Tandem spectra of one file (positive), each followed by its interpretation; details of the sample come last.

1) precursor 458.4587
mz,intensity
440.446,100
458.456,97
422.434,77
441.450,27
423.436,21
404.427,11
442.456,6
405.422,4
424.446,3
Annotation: Mass differences fit H2O to 440.446, 2 H2O to 422.434, 3 H2O to 404.427. Formula candidates: C28H60NO3+ (50% of fragment height). If right, neutral C28H59NO3, [M+H]+. Observed at 23.0 min.

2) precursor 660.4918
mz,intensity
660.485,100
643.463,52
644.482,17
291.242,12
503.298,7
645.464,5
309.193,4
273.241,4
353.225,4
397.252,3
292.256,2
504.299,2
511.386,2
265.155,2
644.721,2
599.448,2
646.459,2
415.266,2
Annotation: Mass differences fit NH3 to 643.463. Tentative composition C32H70NO12+. Class: Organooxygen compounds. A better scan would help confirm this. Observed at 23.2 min.

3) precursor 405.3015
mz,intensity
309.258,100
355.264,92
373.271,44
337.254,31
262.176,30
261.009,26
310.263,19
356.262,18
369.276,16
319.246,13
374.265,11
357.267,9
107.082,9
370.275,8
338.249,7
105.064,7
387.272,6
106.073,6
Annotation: Tentatively methyl (3alpha)-3-hydroxy-12-oxocholan-24-oate, COC(=O)CCC(C)C1CCC2C3CCC4CC(O)CCC4(C)C3CC(=O)C12C or a related isomer (C25H40O4, [M+H]+). Class: Steroids and steroid derivatives. Observed at 23.5 min.
Possible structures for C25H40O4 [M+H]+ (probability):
0.12 methyl (3alpha)-3-hydroxy-12-oxocholan-24-oate, COC(=O)CCC(C)C1CCC2C3CCC4CC(O)CCC4(C)C3CC(=O)C12C
0.11 COC(=O)CCC(C)C1CCC2C3C(=O)CC4CC(O)CCC4(C)C3CCC12C
0.07 COC1CCC2(C)C(CCC3C2CC(=O)C2(C)C(C(C)CCC(=O)O)CCC32)C1
0.05 COC(=O)CCC(C)C1CCC2C3CCC4CCCCC4(C)C3C(O)C(=O)C12C
0.04 COC(=O)CCC(C)C1CCC2C3CCC4CC(O)CCC4(C)C3C(=O)CC12C (in silico)
0.61 other

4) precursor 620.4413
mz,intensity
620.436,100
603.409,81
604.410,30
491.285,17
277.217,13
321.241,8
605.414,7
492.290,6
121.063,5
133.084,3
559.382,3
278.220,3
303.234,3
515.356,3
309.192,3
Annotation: Mass differences fit NH3 to 603.409. Tentative composition C32H62NO10+. Observed at 23.7 min.

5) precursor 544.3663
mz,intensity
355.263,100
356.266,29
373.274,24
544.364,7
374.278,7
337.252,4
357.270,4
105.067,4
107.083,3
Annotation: Ion C32H50NO6+, likely [M+NH4]+ of C32H46O6; structure open. Class: Steroids and steroid derivatives. Observed at 23.7 min.

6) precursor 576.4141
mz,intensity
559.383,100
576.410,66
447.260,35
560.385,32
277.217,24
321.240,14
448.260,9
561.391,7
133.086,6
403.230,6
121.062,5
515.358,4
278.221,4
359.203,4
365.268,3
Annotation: Mass differences fit NH3 to 559.383. [M+NH4]+ of C30H54O9; best candidate, uncertain: Anapoe-X-114, CC(C)(C)CC(C)(C)c1ccc(OCCOCCOCCOCCOCCOCCOCCOCCO)cc1. Class: Benzene and substituted derivatives. Observed at 23.7 min.
Possible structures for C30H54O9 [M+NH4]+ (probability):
0.63 Anapoe-X-114, CC(C)(C)CC(C)(C)c1ccc(OCCOCCOCCOCCOCCOCCOCCOCCO)cc1
0.37 other

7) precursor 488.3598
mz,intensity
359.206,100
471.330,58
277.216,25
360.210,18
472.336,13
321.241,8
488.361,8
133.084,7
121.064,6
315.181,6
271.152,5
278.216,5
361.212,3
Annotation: Mass differences fit NH3 to 471.330. [M+NH4]+ of C26H46O7, probably CC(C)(C)CC(C)(C)c1ccc(OCCOCCOCCOCCOCCOCCO)cc1. Class: Benzene and substituted derivatives. Observed at 23.9 min.
Possible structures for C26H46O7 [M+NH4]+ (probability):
0.74 CC(C)(C)CC(C)(C)c1ccc(OCCOCCOCCOCCOCCOCCO)cc1
0.26 other

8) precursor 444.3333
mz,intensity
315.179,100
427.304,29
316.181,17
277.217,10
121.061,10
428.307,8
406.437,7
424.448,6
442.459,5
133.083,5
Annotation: Mass differences fit NH3 to 427.304. [M+NH4]+ of C24H42O6, probably CC(C)(C)CC(C)(C)c1ccc(OCCOCCOCCOCCOCCO)cc1. Observed at 24.0 min.
Possible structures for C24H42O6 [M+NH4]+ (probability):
0.73 CC(C)(C)CC(C)(C)c1ccc(OCCOCCOCCOCCOCCO)cc1
0.27 other

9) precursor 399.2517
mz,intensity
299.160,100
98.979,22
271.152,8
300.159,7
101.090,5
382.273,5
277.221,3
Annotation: The ion is C18H40O7P+. A better scan would help confirm this. Observed at 24.2 min.

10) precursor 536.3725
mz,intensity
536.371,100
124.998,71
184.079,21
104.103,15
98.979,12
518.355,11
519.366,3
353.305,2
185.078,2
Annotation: The ion is C27H55NO7P+. Much of the strong signal is not assigned to this ion. Observed at 24.3 min.

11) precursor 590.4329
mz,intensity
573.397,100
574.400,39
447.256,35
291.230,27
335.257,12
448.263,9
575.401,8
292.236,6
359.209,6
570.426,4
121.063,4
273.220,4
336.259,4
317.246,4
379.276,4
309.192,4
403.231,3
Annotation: Tentative composition C31H60NO9+. Observed at 25.2 min.
Possible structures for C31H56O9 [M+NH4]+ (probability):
0.13 CCCCCCCCCc1ccc(OCCOCCOCCOCCOCCOCCOCCOCCO)cc1
0.07 CCCCCCC(C)(C)c1ccc(OCCOCCOCCOCCOCCOCCOCCOCCO)cc1
0.80 other

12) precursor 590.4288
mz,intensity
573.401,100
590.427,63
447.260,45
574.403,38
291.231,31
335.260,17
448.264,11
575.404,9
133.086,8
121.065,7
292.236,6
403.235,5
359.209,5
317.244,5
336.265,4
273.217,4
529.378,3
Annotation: Mass differences fit NH3 to 573.401. Tentative composition C31H60NO9+. Observed at 25.5 min.
Possible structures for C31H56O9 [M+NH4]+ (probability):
0.13 CCCCCCCCCc1ccc(OCCOCCOCCOCCOCCOCCOCCOCCO)cc1
0.07 CCCCCCC(C)(C)c1ccc(OCCOCCOCCOCCOCCOCCOCCOCCO)cc1
0.80 other

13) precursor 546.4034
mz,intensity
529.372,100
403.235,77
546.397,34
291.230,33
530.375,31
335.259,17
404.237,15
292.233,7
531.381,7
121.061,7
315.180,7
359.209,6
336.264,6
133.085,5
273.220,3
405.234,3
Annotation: Mass differences fit NH3 to 529.372. Ion C29H56NO8+, likely [M+NH4]+ of C29H52O8; structure open. Class: Benzene and substituted derivatives. Observed at 25.5 min.
Possible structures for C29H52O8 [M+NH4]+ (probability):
0.08 CCCCCCC(C)(C)c1ccc(OCCOCCOCCOCCOCCOCCOCCO)cc1
0.05 CCCCCCCCCc1ccc(OCCOCCOCCOCCOCCOCCOCCO)cc1
0.87 other

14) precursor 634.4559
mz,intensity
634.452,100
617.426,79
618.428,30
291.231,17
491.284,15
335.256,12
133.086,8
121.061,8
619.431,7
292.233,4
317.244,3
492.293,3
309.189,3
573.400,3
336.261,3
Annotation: Mass differences fit NH3 to 617.426. [M+NH4]+ of C33H60O10; probably Nonoxynol-9, CCCCCCCCCc1ccc(OCCOCCOCCOCCOCCOCCOCCOCCOCCO)cc1 or a near isomer. Observed at 25.5 min.
Possible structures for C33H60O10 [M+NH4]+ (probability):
0.47 Nonoxynol-9, CCCCCCCCCc1ccc(OCCOCCOCCOCCOCCOCCOCCOCCOCCO)cc1
0.08 CCC(C)CCC(CC)c1ccc(OCCOCCOCCOCCOCCOCCOCCOCCOCCO)cc1
0.07 CCC(C)CC(C)(CC)c1ccc(OCCOCCOCCOCCOCCOCCOCCOCCOCCO)cc1
0.03 CCCCCCC(C)(C)c1ccc(OCCOCCOCCOCCOCCOCCOCCOCCOCCO)cc1
0.35 other

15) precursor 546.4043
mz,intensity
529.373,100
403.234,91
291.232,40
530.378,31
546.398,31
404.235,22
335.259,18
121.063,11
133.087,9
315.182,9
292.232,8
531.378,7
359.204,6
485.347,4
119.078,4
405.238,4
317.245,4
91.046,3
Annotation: Ion C29H56NO8+, likely [M+NH4]+ of C29H52O8; structure open. Class: Benzene and substituted derivatives. Observed at 25.5 min.
Possible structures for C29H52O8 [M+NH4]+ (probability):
0.08 CCCCCCC(C)(C)c1ccc(OCCOCCOCCOCCOCCOCCOCCO)cc1
0.05 CCCCCCCCCc1ccc(OCCOCCOCCOCCOCCOCCOCCO)cc1
0.87 other

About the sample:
Sample origin: Bacillus velezensis
MS platform: micrOTOF-Q II
Preparation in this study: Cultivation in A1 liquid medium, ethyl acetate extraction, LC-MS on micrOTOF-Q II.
Study design: Marine bacterial isolates were grown in A1 liquid medium and extracted with ethyl acetate for molecular networking. The runs cover different isolates plus a medium control.
This injection: material: culture extract; medium: A1 liquid medium; extract: ethyl acetate
Study: Dataset Creation from GNPS Molcular Networking - LOTE03
